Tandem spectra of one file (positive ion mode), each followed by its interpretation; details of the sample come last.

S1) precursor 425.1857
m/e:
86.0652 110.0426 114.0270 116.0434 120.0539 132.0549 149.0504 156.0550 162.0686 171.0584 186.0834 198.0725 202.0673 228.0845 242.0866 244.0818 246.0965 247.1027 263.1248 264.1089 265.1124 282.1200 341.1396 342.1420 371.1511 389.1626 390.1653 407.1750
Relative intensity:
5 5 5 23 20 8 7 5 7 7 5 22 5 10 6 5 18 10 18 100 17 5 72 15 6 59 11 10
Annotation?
Mass differences fit H2O to 407.1750, 2 H2O to 389.1626. Low-mass fragments fit 132.0549 C7H6N3+. No formula scored well. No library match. It comes off at 149 s.

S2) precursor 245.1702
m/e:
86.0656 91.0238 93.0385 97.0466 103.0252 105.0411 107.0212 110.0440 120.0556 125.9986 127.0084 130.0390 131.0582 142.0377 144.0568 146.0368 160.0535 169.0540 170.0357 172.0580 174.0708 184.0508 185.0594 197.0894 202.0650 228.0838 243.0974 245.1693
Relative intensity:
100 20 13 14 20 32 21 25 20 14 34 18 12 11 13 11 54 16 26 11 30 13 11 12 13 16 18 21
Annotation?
No formula scored well. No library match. It comes off at 152 s.

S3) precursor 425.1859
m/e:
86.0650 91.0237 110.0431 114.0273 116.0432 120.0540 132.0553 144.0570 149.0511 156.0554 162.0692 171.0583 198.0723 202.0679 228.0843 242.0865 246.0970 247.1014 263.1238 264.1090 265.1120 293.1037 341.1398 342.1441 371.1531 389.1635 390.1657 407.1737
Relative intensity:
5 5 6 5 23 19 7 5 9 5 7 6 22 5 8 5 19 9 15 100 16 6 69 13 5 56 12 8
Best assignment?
Mass differences fit 2 H2O to 389.1635. Low-mass fragments fit 156.0554 C9H6N3+, 132.0553 C7H6N3+. No formula scored well. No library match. It comes off at 147 s.

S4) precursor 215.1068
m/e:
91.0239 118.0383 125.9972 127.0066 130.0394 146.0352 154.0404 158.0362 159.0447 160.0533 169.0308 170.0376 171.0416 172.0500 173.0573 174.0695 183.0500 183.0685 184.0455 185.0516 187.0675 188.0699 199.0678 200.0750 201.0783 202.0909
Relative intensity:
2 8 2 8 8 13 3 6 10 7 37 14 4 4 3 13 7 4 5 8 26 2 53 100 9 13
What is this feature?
Mass differences fit C4H8 to 159.0447. No formula scored well. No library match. It comes off at 146 s.

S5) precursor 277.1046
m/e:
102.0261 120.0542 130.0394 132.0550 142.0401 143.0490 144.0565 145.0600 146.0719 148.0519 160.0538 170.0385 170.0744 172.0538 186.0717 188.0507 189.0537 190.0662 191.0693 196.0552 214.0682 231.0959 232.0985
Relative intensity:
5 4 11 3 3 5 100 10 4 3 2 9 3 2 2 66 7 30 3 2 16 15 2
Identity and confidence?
Probably not a sample metabolite as such: calcium adduct ion, CaC13H21N2S+. Estimated probability 0.52. It comes off at 148 s.

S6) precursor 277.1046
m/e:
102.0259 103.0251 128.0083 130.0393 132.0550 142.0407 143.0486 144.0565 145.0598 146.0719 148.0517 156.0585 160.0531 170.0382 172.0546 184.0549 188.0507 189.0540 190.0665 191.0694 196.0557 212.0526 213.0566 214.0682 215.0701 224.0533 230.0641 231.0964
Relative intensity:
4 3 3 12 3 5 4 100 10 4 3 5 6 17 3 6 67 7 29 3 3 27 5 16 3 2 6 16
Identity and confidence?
Probably not a sample metabolite as such: calcium adduct ion, CaC13H21N2S+. Estimated probability 0.52. It comes off at 147 s.

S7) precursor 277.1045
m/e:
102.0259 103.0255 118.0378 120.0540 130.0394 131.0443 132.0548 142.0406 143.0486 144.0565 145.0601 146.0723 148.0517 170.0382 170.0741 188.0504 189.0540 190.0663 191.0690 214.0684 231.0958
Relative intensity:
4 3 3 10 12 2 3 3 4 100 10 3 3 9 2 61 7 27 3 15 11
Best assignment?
Probably not a sample metabolite as such: calcium adduct ion, CaC13H21N2S+. Estimated probability 0.52. It comes off at 150 s.

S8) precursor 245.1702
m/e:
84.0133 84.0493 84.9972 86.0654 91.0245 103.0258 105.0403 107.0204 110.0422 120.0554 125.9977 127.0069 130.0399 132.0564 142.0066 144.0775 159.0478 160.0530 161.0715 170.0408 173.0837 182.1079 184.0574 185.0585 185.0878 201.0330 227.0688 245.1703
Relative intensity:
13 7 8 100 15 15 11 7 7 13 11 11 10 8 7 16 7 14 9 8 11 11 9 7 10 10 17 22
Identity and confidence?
No formula scored well. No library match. It comes off at 144 s.

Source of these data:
Sample origin: Amanita porphyria
MS platform: impact HD
Extract: methanol
Material: mushroom fruiting body tissue
Setting: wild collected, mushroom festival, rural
Dataset: Mount Pisgah Mushrooms 2019 Samples
Keywords: Mushrooms, Mount Pisgah
